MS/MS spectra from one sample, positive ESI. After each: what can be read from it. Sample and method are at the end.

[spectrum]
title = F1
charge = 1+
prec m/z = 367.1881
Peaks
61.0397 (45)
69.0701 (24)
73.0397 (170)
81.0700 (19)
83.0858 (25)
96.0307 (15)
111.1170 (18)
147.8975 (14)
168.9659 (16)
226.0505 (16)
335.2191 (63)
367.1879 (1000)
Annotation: The ion is C21H28NaO4+. This ion alone may not settle the call. Retention time: 1780 s.

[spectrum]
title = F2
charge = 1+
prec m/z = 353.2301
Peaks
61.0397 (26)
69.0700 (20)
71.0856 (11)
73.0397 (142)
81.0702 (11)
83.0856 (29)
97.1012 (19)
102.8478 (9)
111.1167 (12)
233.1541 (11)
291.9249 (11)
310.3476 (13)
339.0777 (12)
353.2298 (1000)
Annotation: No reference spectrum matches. No formula scored well. Retention time: 1777 s.

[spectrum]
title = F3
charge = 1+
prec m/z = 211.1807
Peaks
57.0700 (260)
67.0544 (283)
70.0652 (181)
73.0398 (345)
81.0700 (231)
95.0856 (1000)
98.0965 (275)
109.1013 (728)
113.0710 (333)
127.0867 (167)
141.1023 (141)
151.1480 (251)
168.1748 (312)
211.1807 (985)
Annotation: C12H23N2O+; most likely C12H22N2O as [M+H]+. No structure assigned. Confidence 0.81. Retention time: 1755 s.
Peak assignments: m/z 57.0700 C4H9+; m/z 67.0544 C5H7+; m/z 70.0652 C4H8N+; m/z 73.0398 C2H5N2O+; m/z 81.0700 C6H9+; m/z 95.0856 C7H11+; m/z 98.0965 C6H12N+; m/z 109.1013 C8H13+; m/z 113.0710 C5H9N2O+ (C7H14 lost); m/z 127.0867 C6H11N2O+ (C6H12 lost); m/z 141.1023 C7H13N2O+ (C5H10 lost); m/z 151.1480 C11H19+ (CH4N2O lost); m/z 168.1748 C11H22N+ (HNCO lost); m/z 211.1807 precursor

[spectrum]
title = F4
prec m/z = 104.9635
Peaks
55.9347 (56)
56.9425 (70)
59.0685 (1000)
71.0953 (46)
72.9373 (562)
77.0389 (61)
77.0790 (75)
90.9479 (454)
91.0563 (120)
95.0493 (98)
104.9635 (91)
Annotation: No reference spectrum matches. No formula scored well. Losses from the precursor: CH4O to 72.9373. Retention time: 1738 s.

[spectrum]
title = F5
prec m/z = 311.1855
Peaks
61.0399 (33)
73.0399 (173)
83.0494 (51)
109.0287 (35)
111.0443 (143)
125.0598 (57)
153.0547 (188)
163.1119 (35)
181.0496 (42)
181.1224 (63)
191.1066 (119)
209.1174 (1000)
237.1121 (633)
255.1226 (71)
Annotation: C17H27O5+; most likely C17H26O5 as [M+H]+. No structure assigned. Confidence 0.88. Retention time: 1756 s.
Peak assignments: m/z 83.0494 C5H7O+; m/z 111.0443 C6H7O2+; m/z 125.0598 C7H9O2+; m/z 153.0547 C8H9O3+; m/z 181.0496 C9H9O4+; m/z 181.1224 C11H17O2+; m/z 191.1066 C12H15O2+; m/z 209.1174 C12H17O3+; m/z 237.1121 C13H17O4+ (C4H10O lost); m/z 255.1226 C13H19O5+ (C4H8 lost)

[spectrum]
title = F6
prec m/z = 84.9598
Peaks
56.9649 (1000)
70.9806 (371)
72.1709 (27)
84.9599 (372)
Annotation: Reads as calcium adduct ion (CaCHO2+). Confidence 0.93. Retention time: 1734 s.

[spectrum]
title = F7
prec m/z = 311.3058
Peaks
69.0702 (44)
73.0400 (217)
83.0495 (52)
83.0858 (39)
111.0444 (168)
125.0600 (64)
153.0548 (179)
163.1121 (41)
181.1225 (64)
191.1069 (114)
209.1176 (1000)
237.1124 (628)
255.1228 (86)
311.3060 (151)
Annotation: The ion is C19H39N2O+. A better scan would help confirm this. Some main peaks are unassigned, so the spectrum may be mixed. Retention time: 1756 s.

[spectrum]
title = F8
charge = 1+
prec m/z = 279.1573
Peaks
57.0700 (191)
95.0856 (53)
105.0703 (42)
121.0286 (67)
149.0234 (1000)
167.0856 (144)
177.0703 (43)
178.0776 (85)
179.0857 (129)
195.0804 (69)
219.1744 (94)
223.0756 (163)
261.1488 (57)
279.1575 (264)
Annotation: Best ion formula, uncertain: C14H24NaO4+. Retention time: 1778 s.

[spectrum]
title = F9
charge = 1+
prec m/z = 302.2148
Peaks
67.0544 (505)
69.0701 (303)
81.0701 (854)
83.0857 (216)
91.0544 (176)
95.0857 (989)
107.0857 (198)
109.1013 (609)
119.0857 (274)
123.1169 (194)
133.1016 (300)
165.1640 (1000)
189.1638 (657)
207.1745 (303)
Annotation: Best ion formula, uncertain: C16H32NO2S+. Confidence 0.81. Retention time: 1743 s.
Peak assignments: m/z 67.0544 C5H7+; m/z 69.0701 C5H9+; m/z 81.0701 C6H9+; m/z 83.0857 C6H11+; m/z 91.0544 C7H7+; m/z 95.0857 C7H11+; m/z 107.0857 C8H11+; m/z 109.1013 C8H13+; m/z 119.0857 C9H11+; m/z 123.1169 C9H15+; m/z 133.1016 C10H13+; m/z 165.1640 C12H21+; m/z 189.1638 C14H21+; m/z 207.1745 C14H23O+ (C2H9NOS lost)

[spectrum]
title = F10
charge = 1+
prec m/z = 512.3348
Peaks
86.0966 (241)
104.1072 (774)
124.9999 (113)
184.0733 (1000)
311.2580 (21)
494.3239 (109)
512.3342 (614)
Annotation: Tentatively the lipid LPC 16:0;O (C24H50NO8P, [M+H]+). Confidence 0.99. Retention time: 1781 s.
Peak assignments: m/z 86.0966 C5H12N+; m/z 104.1072 C5H14NO+; m/z 124.9999 C2H6O4P+; m/z 184.0733 C5H15NO4P+; m/z 494.3239 C24H49NO7P+ (H2O lost); m/z 512.3342 precursor

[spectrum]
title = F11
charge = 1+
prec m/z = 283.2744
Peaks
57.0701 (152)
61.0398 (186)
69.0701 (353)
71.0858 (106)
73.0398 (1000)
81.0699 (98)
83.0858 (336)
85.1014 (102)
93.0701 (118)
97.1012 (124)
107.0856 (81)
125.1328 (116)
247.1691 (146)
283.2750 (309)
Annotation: C17H35N2O+; most likely C17H34N2O as [M+H]+. No structure assigned. Confidence 0.82. Retention time: 1729 s.
Peak assignments: m/z 57.0701 C4H9+; m/z 69.0701 C5H9+; m/z 71.0858 C5H11+; m/z 73.0398 C2H5N2O+; m/z 81.0699 C6H9+; m/z 83.0858 C6H11+; m/z 85.1014 C6H13+; m/z 93.0701 C7H9+; m/z 97.1012 C7H13+; m/z 107.0856 C8H11+; m/z 125.1328 C9H17+; m/z 283.2750 precursor
Candidates for C17H34N2O [M+H]+, with the chance of each: [(Z)-hexadec-7-enyl]urea, CCCCCCCCC=CCCCCCCNC(N)=O, p=0.31; other, p=0.69

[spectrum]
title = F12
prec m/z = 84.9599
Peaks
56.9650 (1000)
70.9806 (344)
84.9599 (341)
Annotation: Reads as calcium adduct ion (CaCHO2+). A better scan would help confirm this. Confidence 0.92. Retention time: 1743 s.

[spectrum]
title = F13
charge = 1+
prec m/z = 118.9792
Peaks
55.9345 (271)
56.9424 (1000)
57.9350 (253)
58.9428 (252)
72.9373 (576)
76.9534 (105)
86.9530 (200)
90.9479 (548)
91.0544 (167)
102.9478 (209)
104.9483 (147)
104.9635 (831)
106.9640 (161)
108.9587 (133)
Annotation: Likely inorganic or metal-containing ion. Confidence 0.80. Retention time: 1762 s.

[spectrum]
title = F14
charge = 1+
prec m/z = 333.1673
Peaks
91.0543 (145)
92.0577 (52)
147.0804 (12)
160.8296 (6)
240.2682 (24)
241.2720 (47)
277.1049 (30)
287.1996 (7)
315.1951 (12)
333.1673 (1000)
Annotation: C17H26NaO5+; most likely C17H26O5 as [M+Na]+. No structure assigned. This ion alone may not settle the call. Confidence 0.84. Retention time: 1756 s.
Peak assignments: m/z 91.0543 C7H7+; m/z 147.0804 C10H11O+; m/z 277.1049 C13H18NaO5+ (C4H8 lost); m/z 333.1673 precursor

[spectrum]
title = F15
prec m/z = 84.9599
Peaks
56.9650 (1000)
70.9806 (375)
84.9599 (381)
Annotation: Reads as calcium adduct ion (CaCHO2+). Confidence 0.93. Retention time: 1753 s.

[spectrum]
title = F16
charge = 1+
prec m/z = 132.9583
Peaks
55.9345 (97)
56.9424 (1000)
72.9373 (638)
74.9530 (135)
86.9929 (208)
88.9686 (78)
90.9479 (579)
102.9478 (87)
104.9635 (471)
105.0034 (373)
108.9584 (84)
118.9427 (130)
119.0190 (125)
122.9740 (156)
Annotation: Likely inorganic or metal-containing ion. Confidence 0.80. Retention time: 1737 s.

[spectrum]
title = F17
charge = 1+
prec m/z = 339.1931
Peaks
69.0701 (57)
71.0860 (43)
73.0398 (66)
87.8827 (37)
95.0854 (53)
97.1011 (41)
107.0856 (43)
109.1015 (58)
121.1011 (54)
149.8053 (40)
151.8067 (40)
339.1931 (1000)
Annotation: Best ion formula, uncertain: C20H28NaO3+. A better scan would help confirm this. Confidence 0.69. Retention time: 1784 s.
Peak assignments: m/z 69.0701 C5H9+; m/z 71.0860 C5H11+; m/z 95.0854 C7H11+; m/z 97.1011 C7H13+; m/z 107.0856 C8H11+; m/z 109.1015 C8H13+; m/z 121.1011 C9H13+; m/z 339.1931 precursor

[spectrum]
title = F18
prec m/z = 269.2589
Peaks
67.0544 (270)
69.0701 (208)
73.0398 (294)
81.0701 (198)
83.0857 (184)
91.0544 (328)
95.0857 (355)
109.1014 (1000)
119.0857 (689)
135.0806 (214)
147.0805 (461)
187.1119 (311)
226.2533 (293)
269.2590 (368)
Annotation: Best ion formula, uncertain: C16H33N2O+. A better scan would help confirm this. Confidence 0.85. Retention time: 1751 s.
Peak assignments: m/z 67.0544 C5H7+; m/z 69.0701 C5H9+; m/z 73.0398 C2H5N2O+; m/z 81.0701 C6H9+; m/z 83.0857 C6H11+; m/z 91.0544 C7H7+; m/z 95.0857 C7H11+; m/z 109.1014 C8H13+; m/z 119.0857 C9H11+; m/z 135.0806 C9H11O+; m/z 226.2533 C15H32N+ (HNCO lost); m/z 269.2590 precursor

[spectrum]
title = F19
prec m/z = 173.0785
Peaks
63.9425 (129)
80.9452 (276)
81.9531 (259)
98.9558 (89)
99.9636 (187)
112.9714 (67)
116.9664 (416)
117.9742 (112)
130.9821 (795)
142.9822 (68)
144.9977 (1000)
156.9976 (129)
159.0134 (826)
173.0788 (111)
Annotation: Best ion formula, uncertain: C6H14NaO4+. Some main peaks are unassigned, so the spectrum may be mixed. Retention time: 1759 s.

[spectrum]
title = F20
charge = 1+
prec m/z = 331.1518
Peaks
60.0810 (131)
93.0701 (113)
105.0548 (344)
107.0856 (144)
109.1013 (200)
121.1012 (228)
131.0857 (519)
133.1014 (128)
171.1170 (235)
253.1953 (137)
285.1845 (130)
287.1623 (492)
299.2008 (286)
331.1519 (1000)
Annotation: Best ion formula, uncertain: C17H24NaO5+. Confidence 0.80. Retention time: 1784 s.
Peak assignments: m/z 93.0701 C7H9+; m/z 105.0548 C4H9O3+; m/z 107.0856 C8H11+; m/z 109.1013 C8H13+; m/z 121.1012 C9H13+; m/z 131.0857 C10H11+; m/z 133.1014 C10H13+; m/z 171.1170 C13H15+; m/z 287.1623 C16H24NaO3+ (CO2 lost); m/z 331.1519 precursor

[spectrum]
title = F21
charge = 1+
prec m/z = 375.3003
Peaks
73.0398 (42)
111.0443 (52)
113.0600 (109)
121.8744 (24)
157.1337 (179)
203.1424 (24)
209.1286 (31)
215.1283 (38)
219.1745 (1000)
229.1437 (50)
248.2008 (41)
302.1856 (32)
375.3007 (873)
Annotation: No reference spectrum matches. Ranked ion formulas (unconfirmed): C23H39N2O2+, score 0.73. If right, neutral C23H38N2O2, [M+H]+. If C23H39N2O2+: main product ions: 248.2008 C16H26NO+, 219.1745 C15H23O+, 157.1337 C8H17N2O+, 113.0600 C6H9O2+, 111.0443 C6H7O2+, 73.0398 C2H5N2O+. Retention time: 1739 s.

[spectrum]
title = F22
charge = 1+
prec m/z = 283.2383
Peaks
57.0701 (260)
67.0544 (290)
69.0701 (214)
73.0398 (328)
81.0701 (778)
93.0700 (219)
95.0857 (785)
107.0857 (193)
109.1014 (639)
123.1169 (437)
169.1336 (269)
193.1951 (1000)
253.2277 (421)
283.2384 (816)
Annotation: C16H31N2O2+; most likely C16H30N2O2 as [M+H]+. No structure assigned. Confidence 0.83. Retention time: 1773 s.
Peak assignments: m/z 57.0701 C4H9+; m/z 67.0544 C5H7+; m/z 69.0701 C5H9+; m/z 73.0398 C2H5N2O+; m/z 81.0701 C6H9+; m/z 93.0700 C7H9+; m/z 95.0857 C7H11+; m/z 107.0857 C8H11+; m/z 109.1014 C8H13+; m/z 123.1169 C9H15+; m/z 169.1336 C9H17N2O+; m/z 193.1951 C14H25+ (C2H6N2O2 lost); m/z 253.2277 C15H29N2O+ (CH2O lost); m/z 283.2384 precursor

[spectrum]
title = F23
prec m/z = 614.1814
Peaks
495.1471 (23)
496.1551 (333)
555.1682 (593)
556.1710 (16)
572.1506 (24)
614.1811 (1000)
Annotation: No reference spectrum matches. Ranked ion formulas (unconfirmed): C37H28NO8+, score 0.12. Retention time: 1729 s.

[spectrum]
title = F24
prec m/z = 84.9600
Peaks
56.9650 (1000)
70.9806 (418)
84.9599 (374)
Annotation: Likely inorganic or metal-containing ion. Confidence 0.80. Retention time: 1779 s.

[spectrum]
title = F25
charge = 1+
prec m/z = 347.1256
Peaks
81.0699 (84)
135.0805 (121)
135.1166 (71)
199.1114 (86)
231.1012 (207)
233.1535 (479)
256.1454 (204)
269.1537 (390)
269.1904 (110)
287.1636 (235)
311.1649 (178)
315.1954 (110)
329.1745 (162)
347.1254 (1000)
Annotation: The ion is C20H20NaO4+. This ion alone may not settle the call. Retention time: 1777 s.

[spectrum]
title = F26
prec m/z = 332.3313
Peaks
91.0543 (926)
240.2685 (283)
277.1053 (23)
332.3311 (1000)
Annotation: Tentatively Benzyl-dimethyl-tetradecylammonium, CCCCCCCCCCCCCC[N+](C)(C)Cc1ccccc1 or a related isomer (C23H42N, [M]+). Class: Benzene and substituted derivatives. Confidence 0.68. Retention time: 1758 s.
Peak assignments: m/z 91.0543 C7H7+; m/z 240.2685 C16H34N+ (C7H8 lost); m/z 332.3311 precursor
Candidates for C23H42N [M]+, with the chance of each: Benzyl-dimethyl-tetradecylammonium, CCCCCCCCCCCCCC[N+](C)(C)Cc1ccccc1, p=0.68; other, p=0.32

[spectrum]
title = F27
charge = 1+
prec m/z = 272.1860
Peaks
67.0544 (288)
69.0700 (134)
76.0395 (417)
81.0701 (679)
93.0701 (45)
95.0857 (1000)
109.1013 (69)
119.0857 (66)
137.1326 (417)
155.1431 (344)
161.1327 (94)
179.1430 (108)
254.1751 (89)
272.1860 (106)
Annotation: Tentatively the lipid FA 12:1;O amide of glycine (C14H25NO4, [M+H]+). Confidence 0.65. Retention time: 1764 s.
Peak assignments: m/z 67.0544 C5H7+; m/z 69.0700 C5H9+; m/z 76.0395 C2H6NO2+; m/z 81.0701 C6H9+; m/z 93.0701 C7H9+; m/z 95.0857 C7H11+; m/z 109.1013 C8H13+; m/z 119.0857 C9H11+; m/z 137.1326 C10H17+; m/z 155.1431 C10H19O+; m/z 161.1327 C12H17+; m/z 179.1430 C12H19O+ (C2H7NO3 lost); m/z 254.1751 C14H24NO3+ (H2O lost); m/z 272.1860 precursor

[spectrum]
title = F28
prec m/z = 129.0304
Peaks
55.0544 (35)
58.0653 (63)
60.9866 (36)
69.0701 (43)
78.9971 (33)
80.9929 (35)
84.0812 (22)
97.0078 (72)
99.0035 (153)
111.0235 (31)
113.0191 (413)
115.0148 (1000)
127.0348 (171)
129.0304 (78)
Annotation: Reads as magnesium adduct ion (MgC6H5N2+). Confidence 0.94. Retention time: 1775 s.

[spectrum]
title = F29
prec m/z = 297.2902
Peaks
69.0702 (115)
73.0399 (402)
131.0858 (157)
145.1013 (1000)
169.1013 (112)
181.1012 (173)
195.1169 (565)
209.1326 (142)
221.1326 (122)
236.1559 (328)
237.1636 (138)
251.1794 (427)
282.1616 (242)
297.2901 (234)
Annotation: Tentatively [(Z)-heptadec-8-enyl]urea, CCCCCCCCC=CCCCCCCCNC(N)=O or a related isomer (C18H36N2O, [M+H]+). Retention time: 1753 s.

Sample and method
Organism: Mus musculus
Acquired on: Orbitrap ID-X
Preparation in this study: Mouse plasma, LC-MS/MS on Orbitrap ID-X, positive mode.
Treatment: Bothrops atrox venom
Method: positive mode, Orbitrap ID-X
Time: 1 h
Material: plasma
Data set: Snake Metabolomics bothrops Daboia
Tags: Snake Metabolomics
